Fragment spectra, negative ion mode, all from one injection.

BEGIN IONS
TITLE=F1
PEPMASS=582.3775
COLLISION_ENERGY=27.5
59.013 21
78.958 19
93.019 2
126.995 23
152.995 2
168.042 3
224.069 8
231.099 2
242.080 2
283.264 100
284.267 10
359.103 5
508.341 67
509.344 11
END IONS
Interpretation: Tentative composition C28H57NO9P-. This spectrum alone may not be enough to confirm it.

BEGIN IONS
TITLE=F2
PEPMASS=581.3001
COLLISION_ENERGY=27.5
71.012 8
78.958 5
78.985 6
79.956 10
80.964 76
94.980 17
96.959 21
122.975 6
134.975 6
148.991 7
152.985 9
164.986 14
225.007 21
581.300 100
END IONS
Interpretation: Tentative composition C27H49O11S-. This spectrum alone may not be enough to confirm it.

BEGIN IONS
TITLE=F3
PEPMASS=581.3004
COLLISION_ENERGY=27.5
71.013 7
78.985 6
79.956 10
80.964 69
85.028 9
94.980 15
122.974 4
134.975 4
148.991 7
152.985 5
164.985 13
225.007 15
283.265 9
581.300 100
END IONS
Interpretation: Tentative composition C27H49O11S-. This spectrum alone may not be enough to confirm it.

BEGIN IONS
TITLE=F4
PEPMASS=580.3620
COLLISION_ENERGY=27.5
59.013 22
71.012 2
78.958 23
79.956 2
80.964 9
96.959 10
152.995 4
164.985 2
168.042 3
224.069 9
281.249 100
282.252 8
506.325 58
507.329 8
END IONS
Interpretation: A weak lead: LPC 18:1, C26H52NO7P, [M+CH3COO]-. This spectrum alone may not be enough to confirm it.
Peak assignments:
  m/z 506.325 C25H49NO7P- (C3H6O2 lost)
  m/z 281.249 C18H33O2-
  m/z 224.069 C7H15NO5P-

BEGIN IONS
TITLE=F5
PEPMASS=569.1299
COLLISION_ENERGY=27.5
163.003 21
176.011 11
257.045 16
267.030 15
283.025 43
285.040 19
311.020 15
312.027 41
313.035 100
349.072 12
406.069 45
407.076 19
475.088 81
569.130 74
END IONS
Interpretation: Likely formula C28H26O13 ([M-H]-, ion C28H25O13-).

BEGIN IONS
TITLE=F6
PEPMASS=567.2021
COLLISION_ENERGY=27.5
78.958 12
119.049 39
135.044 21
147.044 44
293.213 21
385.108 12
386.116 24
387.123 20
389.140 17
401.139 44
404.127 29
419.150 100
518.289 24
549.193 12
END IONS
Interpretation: Ion formula C34H31O8-; adduct and structure open.

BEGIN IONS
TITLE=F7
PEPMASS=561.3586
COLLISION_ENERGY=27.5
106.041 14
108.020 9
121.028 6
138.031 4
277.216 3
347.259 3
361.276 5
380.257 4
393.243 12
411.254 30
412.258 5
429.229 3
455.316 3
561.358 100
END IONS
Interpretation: Fragments with one fitting formula: 138.031 C5H4N3O2-, 108.020 C4H2N3O-, 106.041 C5H4N3-.

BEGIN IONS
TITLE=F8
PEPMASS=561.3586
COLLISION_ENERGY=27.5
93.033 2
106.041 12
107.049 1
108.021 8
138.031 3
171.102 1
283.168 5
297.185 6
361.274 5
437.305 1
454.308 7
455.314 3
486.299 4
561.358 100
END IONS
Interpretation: Fragments with one fitting formula: 138.031 C5H4N3O2-, 108.021 C4H2N3O-, 106.041 C5H4N3-.

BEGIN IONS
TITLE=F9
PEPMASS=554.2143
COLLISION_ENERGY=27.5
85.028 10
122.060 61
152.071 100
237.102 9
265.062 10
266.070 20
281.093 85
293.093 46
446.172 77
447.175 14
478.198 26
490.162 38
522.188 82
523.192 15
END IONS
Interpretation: Likely formula C28H33N3O9 ([M-H]-, ion C28H32N3O9-).
Peak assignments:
  m/z 522.188 C27H28N3O8- (CH4O lost)
  m/z 490.162 C26H24N3O7- (C2H8O2 lost)
  m/z 446.172 C22H26N2O8-•
  m/z 293.093 C17H13N2O3-
  m/z 281.093 C16H13N2O3-
  m/z 266.070 C15H10N2O3-•
  m/z 265.062 C15H9N2O3-

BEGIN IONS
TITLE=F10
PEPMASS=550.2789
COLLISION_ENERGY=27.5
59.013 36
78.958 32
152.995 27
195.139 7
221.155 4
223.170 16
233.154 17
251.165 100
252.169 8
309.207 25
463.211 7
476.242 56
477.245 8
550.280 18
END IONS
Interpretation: Tentative composition C25H45NO10P-.
Peak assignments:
  m/z 550.280 precursor
  m/z 476.242 C22H39NO8P- (C3H6O2 lost)
  m/z 463.211 C21H36O9P- (C4H9NO lost)
  m/z 309.207 C18H29O4-
  m/z 251.165 C15H23O3-
  m/z 221.155 C14H21O2-
  m/z 195.139 C12H19O2-

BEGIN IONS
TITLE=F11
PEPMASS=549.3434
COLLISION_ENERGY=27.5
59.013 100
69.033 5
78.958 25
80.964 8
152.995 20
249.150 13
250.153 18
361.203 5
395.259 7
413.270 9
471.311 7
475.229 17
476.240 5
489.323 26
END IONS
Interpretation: Ion formula C31H49O8-; adduct and structure open.

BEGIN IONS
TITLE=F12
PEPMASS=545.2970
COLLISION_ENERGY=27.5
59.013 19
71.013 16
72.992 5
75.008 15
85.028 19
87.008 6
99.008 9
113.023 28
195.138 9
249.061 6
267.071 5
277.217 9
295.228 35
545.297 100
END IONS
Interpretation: Tentative formulas, best first: C28H41N4O7-, score 0.11.

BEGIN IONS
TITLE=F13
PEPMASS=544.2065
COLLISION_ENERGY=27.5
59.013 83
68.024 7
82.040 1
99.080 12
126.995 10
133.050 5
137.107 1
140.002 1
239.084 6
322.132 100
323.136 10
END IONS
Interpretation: Tentative formulas, best first: C23H35N3O10P-, score 0.29.

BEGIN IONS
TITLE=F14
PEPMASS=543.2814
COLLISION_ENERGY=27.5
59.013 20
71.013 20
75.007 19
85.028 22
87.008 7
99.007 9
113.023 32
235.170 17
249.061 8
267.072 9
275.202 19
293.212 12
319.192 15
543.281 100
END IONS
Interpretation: Tentative composition C27H43O11-. This spectrum alone may not be enough to confirm it.

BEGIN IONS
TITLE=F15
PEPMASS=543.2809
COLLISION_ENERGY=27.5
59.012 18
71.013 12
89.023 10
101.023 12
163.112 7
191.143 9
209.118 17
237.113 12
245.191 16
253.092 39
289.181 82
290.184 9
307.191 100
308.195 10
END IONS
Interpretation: Ion formula C27H43O11-; adduct and structure open.

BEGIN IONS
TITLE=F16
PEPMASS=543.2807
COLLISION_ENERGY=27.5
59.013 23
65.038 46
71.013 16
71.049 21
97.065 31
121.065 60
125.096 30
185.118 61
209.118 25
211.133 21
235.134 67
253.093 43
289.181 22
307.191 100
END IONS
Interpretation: Ion formula C27H43O11-; adduct and structure open.

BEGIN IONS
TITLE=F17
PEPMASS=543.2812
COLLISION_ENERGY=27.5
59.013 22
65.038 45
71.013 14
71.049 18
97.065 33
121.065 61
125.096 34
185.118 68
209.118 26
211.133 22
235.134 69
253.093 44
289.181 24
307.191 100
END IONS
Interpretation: Ion formula C27H43O11-; adduct and structure open.

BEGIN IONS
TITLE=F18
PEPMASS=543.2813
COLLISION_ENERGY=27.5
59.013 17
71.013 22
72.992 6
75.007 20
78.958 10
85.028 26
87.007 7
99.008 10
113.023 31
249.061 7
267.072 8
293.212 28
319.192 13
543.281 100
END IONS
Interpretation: Tentative composition C27H43O11-. This spectrum alone may not be enough to confirm it.

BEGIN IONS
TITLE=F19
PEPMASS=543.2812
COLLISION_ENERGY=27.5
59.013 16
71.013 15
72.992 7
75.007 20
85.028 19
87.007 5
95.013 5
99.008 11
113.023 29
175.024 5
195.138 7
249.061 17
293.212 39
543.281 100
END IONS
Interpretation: Tentative composition C27H43O11-. This spectrum alone may not be enough to confirm it.

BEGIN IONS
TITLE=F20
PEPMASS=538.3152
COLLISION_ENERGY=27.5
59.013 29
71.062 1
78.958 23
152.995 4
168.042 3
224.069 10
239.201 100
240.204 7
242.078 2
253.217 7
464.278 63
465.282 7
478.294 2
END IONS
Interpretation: Ion formula C25H49NO9P-; adduct and structure open.

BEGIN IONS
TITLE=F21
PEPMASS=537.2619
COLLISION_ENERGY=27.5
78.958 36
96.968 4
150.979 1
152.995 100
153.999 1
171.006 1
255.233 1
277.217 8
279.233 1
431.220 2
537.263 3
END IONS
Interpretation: Likely formula C28H43O8P ([M-H]-, ion C28H42O8P-).

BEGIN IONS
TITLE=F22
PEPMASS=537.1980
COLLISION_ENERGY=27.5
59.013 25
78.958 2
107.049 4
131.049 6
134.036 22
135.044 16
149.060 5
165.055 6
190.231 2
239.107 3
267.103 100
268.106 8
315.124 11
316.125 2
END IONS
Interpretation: Likely formula C24H30O10 ([M+CH3COO]-, ion C26H33O12-).
Possible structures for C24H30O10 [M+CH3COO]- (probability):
  OCC=Cc1ccc(OC(CO)C(O)c2ccc(OC3OC(CO)C(O)C(O)C3O)cc2)cc1 (in silico) (11%)
  other (89%)
Peak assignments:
  m/z 315.124 C18H19O5-
  m/z 267.103 C17H15O3-

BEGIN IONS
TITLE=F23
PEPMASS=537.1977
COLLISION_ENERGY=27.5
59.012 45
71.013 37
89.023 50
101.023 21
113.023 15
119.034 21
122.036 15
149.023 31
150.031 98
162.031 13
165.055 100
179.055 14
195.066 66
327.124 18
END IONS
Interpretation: Fragments with one fitting formula: 150.031 C6H4N3O2-, 122.036 C5H4N3O-.

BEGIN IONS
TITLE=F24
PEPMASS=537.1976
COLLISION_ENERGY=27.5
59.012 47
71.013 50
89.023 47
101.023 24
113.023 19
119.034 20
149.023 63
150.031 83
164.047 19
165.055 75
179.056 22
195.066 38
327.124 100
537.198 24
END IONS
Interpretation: Fragments with one fitting formula: 150.031 C6H4N3O2-.

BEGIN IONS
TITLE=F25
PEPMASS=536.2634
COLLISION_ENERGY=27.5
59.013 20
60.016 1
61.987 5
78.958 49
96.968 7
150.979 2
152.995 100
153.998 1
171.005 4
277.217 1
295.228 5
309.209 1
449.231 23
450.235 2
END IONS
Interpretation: Ion formula C24H43NO10P-; adduct and structure open.

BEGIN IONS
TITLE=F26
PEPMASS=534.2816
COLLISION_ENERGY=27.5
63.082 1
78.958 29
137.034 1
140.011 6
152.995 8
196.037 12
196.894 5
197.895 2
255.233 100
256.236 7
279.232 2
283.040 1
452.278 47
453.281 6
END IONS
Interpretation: Tentative formulas, best first: C27H40N3O8-, score 0.38.

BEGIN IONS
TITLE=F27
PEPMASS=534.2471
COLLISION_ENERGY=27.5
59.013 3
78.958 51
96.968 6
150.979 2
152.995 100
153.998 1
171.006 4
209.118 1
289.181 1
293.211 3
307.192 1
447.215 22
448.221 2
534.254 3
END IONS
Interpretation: Ion formula C24H41NO10P-; adduct and structure open.

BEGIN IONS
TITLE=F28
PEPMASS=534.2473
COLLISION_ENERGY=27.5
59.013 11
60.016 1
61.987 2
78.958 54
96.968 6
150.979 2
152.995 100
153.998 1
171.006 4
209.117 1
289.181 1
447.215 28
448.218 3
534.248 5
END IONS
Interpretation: Ion formula C24H41NO10P-; adduct and structure open.

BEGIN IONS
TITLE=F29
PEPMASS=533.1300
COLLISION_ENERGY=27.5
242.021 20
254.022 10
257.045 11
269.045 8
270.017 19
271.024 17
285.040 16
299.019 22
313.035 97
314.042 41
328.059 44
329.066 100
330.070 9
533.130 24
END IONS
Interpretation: Likely formula C25H26O13 ([M-H]-, ion C25H25O13-).

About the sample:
Source given for the study: Cucurbita moschata
Mass spectrometer: Q Exactive
Study: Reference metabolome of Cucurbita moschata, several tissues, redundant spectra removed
